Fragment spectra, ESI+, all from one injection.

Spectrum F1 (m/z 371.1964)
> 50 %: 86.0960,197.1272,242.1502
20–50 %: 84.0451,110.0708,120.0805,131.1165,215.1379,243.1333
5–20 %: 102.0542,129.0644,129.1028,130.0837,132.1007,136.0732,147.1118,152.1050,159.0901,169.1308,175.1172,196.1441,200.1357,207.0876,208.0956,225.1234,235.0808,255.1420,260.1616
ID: Low-mass fragments fit 159.0901 C10H11N2+, 147.1118 C6H15N2O2+, 129.0644 C5H9N2O2+, 102.0542 C4H8NO2+, 86.0960 C5H12N+. RT = 3.1 min

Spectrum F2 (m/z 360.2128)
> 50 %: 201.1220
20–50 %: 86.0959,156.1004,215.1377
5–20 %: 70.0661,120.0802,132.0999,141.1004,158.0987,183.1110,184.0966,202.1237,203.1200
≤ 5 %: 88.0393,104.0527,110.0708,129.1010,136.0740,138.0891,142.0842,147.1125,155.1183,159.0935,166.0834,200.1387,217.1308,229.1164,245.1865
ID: [M+H]+ of C16H29N3O6; a weak lead is Asp-Leu-Ile, CCC(C)C(NC(=O)C(CC(C)C)NC(=O)C(N)CC(=O)O)C(=O)O or something close to it. Likely class: Polypeptides. Confidence 0.51. RT = 3.1 min.
Possible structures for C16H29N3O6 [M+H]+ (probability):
  Asp-Ile-Ile, CCC(C)C(NC(=O)C(NC(=O)C(N)CC(=O)O)C(C)CC)C(=O)O, p=11%
  Asp-Leu-Ile, CCC(C)C(NC(=O)C(CC(C)C)NC(=O)C(N)CC(=O)O)C(=O)O, p=8%
  Asp-Leu-Leu, CC(C)CC(NC(=O)C(CC(C)C)NC(=O)C(N)CC(=O)O)C(=O)O, p=7%
  Asp-Ile-Leu, CCC(C)C(NC(=O)C(N)CC(=O)O)C(=O)NC(CC(C)C)C(=O)O, p=7%
  not listed, p=67%
Assigned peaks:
  86.0959: C5H12N+
  110.0708: C5H8N3+
  141.1004: C7H13N2O+
  156.1004: C8H14NO2+
  183.1110: C9H15N2O2+
  184.0966: C9H14NO3+
  201.1220: C9H17N2O3+
  215.1377: C10H19N2O3+

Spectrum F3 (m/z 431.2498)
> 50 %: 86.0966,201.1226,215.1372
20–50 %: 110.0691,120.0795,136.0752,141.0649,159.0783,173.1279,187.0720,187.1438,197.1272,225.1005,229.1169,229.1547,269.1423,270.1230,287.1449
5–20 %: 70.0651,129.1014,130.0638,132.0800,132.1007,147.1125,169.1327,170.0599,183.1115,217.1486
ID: Ion C19H35N4O7+, likely [M+H]+ of C19H34N4O7; structure open. This scan alone may not settle the call. Confidence 0.81. RT = 3.0 min.
Assigned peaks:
  70.0651: C4H8N+
  86.0966: C5H12N+
  129.1014: C6H13N2O+
  130.0638: C9H8N+
  132.0800: C9H10N+
  132.1007: C6H14NO2+
  136.0752: C8H10NO+
  141.0649: C6H9N2O2+
  147.1125: C6H15N2O2+
  159.0783: C9H9N3+•
  169.1327: C9H17N2O+
  170.0599: C11H8NO+
  173.1279: C8H17N2O2+
  183.1115: C9H15N2O2+
  187.0720: C10H9N3O+•
  187.1438: C9H19N2O2+
  197.1272: C10H17N2O2+
  201.1226: C9H17N2O3+
  215.1372: C10H19N2O3+
  225.1005: C14H13N2O+
  229.1169: C10H17N2O4+
  229.1547: C14H19N3+•
  269.1423: C8H21N4O6+
  270.1230: C17H18O3+•
  287.1449: C12H21N3O5+•

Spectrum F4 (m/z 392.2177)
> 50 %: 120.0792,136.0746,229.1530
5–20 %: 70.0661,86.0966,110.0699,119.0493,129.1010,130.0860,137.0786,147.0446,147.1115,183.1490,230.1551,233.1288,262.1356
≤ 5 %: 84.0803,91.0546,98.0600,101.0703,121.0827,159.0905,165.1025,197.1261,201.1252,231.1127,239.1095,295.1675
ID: [M+H]+ of C20H29N3O5; a weak lead is Tyr-Pro-Ile, CCC(C)C(NC(=O)C1CCCN1C(=O)C(N)Cc1ccc(O)cc1)C(=O)O or something close to it. Confidence 0.52. RT = 2.9 min.
Possible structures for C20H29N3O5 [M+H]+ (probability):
  Tyr-Pro-Ile, CCC(C)C(NC(=O)C1CCCN1C(=O)C(N)Cc1ccc(O)cc1)C(=O)O, p=10%
  not listed, p=90%
Assigned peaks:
  86.0966: C5H12N+
  91.0546: C7H7+
  110.0699: C5H8N3+
  119.0493: C8H7O+
  129.1010: C6H13N2O+
  130.0860: C6H12NO2+
  136.0746: C8H10NO+
  147.1115: C6H15N2O2+
  159.0905: C10H11N2+
  183.1490: C10H19N2O+
  229.1530: C11H21N2O3+

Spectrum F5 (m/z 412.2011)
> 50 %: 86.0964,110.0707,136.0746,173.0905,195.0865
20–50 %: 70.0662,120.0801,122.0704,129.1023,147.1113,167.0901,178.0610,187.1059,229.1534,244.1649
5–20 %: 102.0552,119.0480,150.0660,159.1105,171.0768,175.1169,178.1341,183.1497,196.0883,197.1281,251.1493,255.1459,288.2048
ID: Low-mass fragments fit 173.0905 C7H13N2O3+, 147.1113 C6H15N2O2+, 122.0704 C6H8N3+, 102.0552 C4H8NO2+, 86.0964 C5H12N+. RT = 2.9 min

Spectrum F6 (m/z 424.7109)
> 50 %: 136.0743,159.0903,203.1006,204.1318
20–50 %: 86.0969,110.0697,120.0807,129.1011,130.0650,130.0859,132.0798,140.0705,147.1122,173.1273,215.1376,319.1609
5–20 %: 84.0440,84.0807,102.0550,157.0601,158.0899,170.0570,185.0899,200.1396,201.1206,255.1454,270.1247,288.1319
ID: Low-mass fragments fit 159.0903 C10H11N2+, 140.0705 C7H10NO2+, 132.0798 C9H10N+, 130.0859 C6H12NO2+, 130.0650 C9H8N+, 110.0697 C5H8N3+, 102.0550 C4H8NO2+, 84.0807 C5H10N+, 84.0440 C4H6NO+. RT = 3.0 min

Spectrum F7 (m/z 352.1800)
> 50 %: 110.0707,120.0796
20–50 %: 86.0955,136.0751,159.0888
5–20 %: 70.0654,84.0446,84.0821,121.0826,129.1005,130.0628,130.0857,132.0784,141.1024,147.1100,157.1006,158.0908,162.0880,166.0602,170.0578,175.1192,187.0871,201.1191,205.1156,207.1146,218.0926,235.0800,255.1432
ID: Low-mass fragments fit 158.0908 C6H12N3O2+, 157.1006 C12H13+, 136.0751 C8H10NO+, 130.0857 C6H12NO2+, 86.0955 C5H12N+, 84.0446 C4H6NO+, 70.0654 C4H8N+. RT = 3.0 min

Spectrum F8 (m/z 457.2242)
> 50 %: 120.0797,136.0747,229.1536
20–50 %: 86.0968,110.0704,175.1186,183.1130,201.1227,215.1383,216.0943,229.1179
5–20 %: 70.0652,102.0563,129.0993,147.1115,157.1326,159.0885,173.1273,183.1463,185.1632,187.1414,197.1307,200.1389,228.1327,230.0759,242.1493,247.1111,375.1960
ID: Low-mass fragments fit 157.1326 C8H17N2O+, 147.1115 C6H15N2O2+, 110.0704 C5H8N3+, 70.0652 C4H8N+. RT = 3.0 min

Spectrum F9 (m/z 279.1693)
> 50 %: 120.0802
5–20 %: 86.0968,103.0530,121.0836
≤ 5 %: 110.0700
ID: [M+H]+ of C15H22N2O3; a weak lead is H-Phe-Leu-OH, CC(C)CC(NC(=O)C(N)Cc1ccccc1)C(=O)O or something close to it. Likely class: Carboxylic acids and derivatives. Confidence 0.54. RT = 3.1 min.
Assigned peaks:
  86.0968: C5H12N+
  103.0530: C8H7+

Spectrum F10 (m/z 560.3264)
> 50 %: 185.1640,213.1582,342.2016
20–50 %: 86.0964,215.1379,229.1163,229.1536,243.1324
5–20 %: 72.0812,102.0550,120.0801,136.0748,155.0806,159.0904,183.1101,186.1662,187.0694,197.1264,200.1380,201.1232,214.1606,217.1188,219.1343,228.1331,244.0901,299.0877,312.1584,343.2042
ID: [M+H]+ of C25H45N5O9; a weak lead is CCC(C)C(NC(=O)C(NC(=O)C(CC(C)C)NC(=O)C(N)CCC(=O)O)C(C)C)C(=O)NC(CO)C(=O)O or something close to it. Confidence 0.52. RT = 3.0 min.
Assigned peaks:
  72.0812: C4H10N+
  86.0964: C5H12N+
  102.0550: C4H8NO2+
  136.0748: C8H10NO+
  155.0806: C7H11N2O2+
  159.0904: C10H11N2+
  185.1640: C10H21N2O+
  187.0694: C7H11N2O4+
  197.1264: C10H17N2O2+
  200.1380: C9H18N3O2+
  213.1582: C11H21N2O2+
  215.1379: C10H19N2O3+
  219.1343: C12H17N3O+•
  228.1331: C10H18N3O3+
  229.1163: C10H17N2O4+
  229.1536: C11H21N2O3+
  243.1324: C11H19N2O4+
  244.0901: C9H14N3O5+

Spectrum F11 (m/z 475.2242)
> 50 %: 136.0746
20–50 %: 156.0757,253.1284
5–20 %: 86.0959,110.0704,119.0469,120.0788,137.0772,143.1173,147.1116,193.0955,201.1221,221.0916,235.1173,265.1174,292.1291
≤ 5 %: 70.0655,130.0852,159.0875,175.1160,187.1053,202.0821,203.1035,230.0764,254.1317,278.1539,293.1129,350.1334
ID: Low-mass fragments fit 156.0757 C6H10N3O2+, 147.1116 C6H15N2O2+, 143.1173 C7H15N2O+, 110.0704 C5H8N3+, 86.0959 C5H12N+. RT = 3.1 min

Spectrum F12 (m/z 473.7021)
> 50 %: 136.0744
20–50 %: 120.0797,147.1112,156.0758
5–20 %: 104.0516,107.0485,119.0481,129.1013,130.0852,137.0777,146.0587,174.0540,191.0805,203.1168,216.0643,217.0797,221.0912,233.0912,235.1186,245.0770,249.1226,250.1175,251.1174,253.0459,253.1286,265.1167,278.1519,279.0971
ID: Low-mass fragments fit 147.1112 C6H15N2O2+, 107.0485 C7H7O+. RT = 3.1 min

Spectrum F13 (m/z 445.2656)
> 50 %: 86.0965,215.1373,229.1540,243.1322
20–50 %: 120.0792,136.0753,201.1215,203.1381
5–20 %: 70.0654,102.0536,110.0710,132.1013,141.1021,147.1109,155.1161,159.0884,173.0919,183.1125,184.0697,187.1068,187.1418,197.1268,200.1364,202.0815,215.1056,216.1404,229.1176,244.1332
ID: Ion C20H37N4O7+, likely [M+H]+ of C20H36N4O7; structure open. Confidence 0.82. RT = 3.0 min.
Assigned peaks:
  70.0654: C4H8N+
  86.0965: C5H12N+
  102.0536: C4H8NO2+
  110.0710: C5H8N3+
  132.1013: C6H14NO2+
  136.0753: C8H10NO+
  141.1021: C7H13N2O+
  147.1109: C6H15N2O2+
  155.1161: C8H15N2O+
  173.0919: C7H13N2O3+
  183.1125: C9H15N2O2+
  184.0697: C7H10N3O3+
  187.1068: C8H15N2O3+
  197.1268: C10H17N2O2+
  201.1215: C9H17N2O3+
  202.0815: C7H12N3O4+
  203.1381: C9H19N2O3+
  215.1056: C14H15O2+
  215.1373: C10H19N2O3+
  229.1176: C10H17N2O4+
  229.1540: C11H21N2O3+
  243.1322: C11H19N2O4+

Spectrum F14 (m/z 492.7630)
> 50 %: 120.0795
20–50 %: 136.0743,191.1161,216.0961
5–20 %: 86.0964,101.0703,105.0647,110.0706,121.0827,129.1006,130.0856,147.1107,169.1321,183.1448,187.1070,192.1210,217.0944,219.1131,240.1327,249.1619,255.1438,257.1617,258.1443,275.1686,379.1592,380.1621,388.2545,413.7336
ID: Low-mass fragments fit 130.0856 C6H12NO2+, 105.0647 C3H9N2O2+, 101.0703 C4H9N2O+, 86.0964 C5H12N+. RT = 3.1 min

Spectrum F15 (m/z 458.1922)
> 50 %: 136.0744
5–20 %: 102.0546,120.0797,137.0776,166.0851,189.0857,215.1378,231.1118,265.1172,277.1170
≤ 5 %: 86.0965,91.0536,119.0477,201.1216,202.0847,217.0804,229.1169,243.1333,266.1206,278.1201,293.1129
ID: [M+H]+ of C23H27N3O7; a weak lead is Tyr-Glu-Phe, NC(Cc1ccc(O)cc1)C(=O)NC(CCC(=O)O)C(=O)NC(Cc1ccccc1)C(=O)O or something close to it. Confidence 0.63. RT = 3.1 min.
Possible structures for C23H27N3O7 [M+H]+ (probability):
  Tyr-Glu-Phe, NC(Cc1ccc(O)cc1)C(=O)NC(CCC(=O)O)C(=O)NC(Cc1ccccc1)C(=O)O, p=63%
  Tyr-Phe-Glu, NC(Cc1ccc(O)cc1)C(=O)NC(Cc1ccccc1)C(=O)NC(CCC(=O)O)C(=O)O, p=4%
  not listed, p=33%
Assigned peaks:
  86.0965: C5H12N+
  102.0546: C4H8NO2+
  119.0477: C8H7O+
  136.0744: C8H10NO+
  166.0851: C9H12NO2+
  189.0857: C7H13N2O4+
  215.1378: C10H19N2O3+
  217.0804: C8H13N2O5+
  231.1118: C13H15N2O2+
  243.1333: C11H19N2O4+
  265.1172: C13H17N2O4+
  277.1170: C14H17N2O4+

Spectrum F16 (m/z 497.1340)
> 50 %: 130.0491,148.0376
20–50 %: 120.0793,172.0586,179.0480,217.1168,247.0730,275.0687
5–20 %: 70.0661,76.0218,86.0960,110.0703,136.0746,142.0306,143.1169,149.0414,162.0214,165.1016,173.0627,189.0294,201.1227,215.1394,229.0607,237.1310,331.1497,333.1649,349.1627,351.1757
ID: Ion formula probably C20H25N4O9S+. Confidence 0.65. RT = 3.0 min.
Assigned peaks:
  76.0218: C2H6NS+
  86.0960: C5H12N+
  110.0703: C5H8N3+
  130.0491: C5H8NO3+
  136.0746: C8H10NO+
  142.0306: C6H8NOS+
  143.1169: C7H15N2O+
  148.0376: C8H6NO2+
  162.0214: C5H8NO3S+
  165.1016: C9H13N2O+
  172.0586: C7H10NO4+
  201.1227: C9H17N2O3+
  215.1394: C13H17N3+•
  217.1168: C9H17N2O4+

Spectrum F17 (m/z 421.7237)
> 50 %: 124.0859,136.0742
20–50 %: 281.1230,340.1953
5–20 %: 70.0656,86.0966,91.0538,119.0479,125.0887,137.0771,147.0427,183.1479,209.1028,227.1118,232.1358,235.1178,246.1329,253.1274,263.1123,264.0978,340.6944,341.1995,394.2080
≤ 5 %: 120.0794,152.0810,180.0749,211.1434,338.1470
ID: Low-mass fragments fit 124.0859 C6H10N3+, 91.0538 C7H7+, 86.0966 C5H12N+. RT = 3.1 min

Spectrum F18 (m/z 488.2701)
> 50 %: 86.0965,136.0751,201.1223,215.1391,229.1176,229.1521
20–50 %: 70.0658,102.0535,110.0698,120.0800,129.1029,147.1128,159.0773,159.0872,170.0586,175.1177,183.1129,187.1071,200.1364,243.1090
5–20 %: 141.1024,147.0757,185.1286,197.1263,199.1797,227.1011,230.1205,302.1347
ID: Ion C21H38N5O8+, likely [M+H]+ of C21H37N5O8; structure open. This scan alone may not settle the call. Confidence 0.82. RT = 2.9 min.
Assigned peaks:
  86.0965: C5H12N+
  102.0535: C4H8NO2+
  110.0698: C5H8N3+
  136.0751: C8H10NO+
  147.0757: C5H11N2O3+
  147.1128: C6H15N2O2+
  159.0773: C9H9N3+•
  159.0872: C5H11N4O2+
  170.0586: C11H8NO+
  175.1177: C6H15N4O2+
  187.1071: C8H15N2O3+
  197.1263: C10H17N2O2+
  199.1797: C11H23N2O+
  201.1223: C9H17N2O3+
  227.1011: C10H15N2O4+
  229.1176: C10H17N2O4+
  302.1347: C14H22O7+•

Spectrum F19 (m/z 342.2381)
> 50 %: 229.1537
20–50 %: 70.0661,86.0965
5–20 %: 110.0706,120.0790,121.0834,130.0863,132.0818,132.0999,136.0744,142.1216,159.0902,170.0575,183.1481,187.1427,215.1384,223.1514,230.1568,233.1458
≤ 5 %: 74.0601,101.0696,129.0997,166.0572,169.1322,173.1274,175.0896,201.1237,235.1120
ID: [M+H]+ of C17H31N3O4; a weak lead is Ile-Pro-Leu, CCC(C)C(N)C(=O)N1CCCC1C(=O)NC(CC(C)C)C(=O)O or something close to it. Likely class: Carboxylic acids and derivatives. Confidence 0.50. RT = 3.1 min.
Possible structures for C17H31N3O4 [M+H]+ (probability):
  diprotin A, CCC(C)C(N)C(=O)N1CCCC1C(=O)NC(C(=O)O)C(C)CC, p=24%
  Leu-Pro-Ile, CCC(C)C(NC(=O)C1CCCN1C(=O)C(N)CC(C)C)C(=O)O, p=9%
  Ile-Pro-Leu, CCC(C)C(N)C(=O)N1CCCC1C(=O)NC(CC(C)C)C(=O)O, p=7%
  CCC(C)C(N)C(=O)N1CCCC1C(=O)NC(C(=O)OC)C(C)C (in silico), p=3%
  not listed, p=57%
Assigned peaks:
  74.0601: C3H8NO+
  86.0965: C5H12N+
  101.0696: C4H9N2O+
  110.0706: C5H8N3+
  130.0863: C6H12NO2+
  136.0744: C8H10NO+
  142.1216: C8H16NO+
  159.0902: C10H11N2+
  169.1322: C9H17N2O+
  183.1481: C10H19N2O+
  187.1427: C9H19N2O2+
  215.1384: C10H19N2O3+
  229.1537: C11H21N2O3+

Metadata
Organism: Mus musculus
Acquired on: impact
Sample: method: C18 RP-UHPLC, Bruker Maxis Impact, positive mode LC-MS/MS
Keywords: GNPS, Metabolomics, mus musculus
MassIVE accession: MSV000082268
